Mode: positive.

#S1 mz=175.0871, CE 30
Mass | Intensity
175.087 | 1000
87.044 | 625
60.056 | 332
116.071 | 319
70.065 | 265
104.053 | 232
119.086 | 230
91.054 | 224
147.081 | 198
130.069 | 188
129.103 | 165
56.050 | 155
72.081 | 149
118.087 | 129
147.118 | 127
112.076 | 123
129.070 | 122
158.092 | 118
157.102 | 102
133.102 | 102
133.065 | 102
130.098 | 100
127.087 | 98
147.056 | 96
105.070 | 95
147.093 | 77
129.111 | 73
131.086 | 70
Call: Neutral losses: CO to 147.093, C2H4 to 147.056. Composition C10H11N2O+; not identified further. This scan alone may not settle the call.

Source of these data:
MS platform: Thermo Orbitrap Exploris 480
Study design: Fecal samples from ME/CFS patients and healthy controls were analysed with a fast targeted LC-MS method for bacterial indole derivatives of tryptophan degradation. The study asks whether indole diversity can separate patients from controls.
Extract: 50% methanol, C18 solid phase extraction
Clinical group: healthy control
Material: feces
Sample metadata: condition: Control; chromatography: Reversed phase; CORTECS UPLC T3 (50 x 2.1mm, 1.6um)
Title: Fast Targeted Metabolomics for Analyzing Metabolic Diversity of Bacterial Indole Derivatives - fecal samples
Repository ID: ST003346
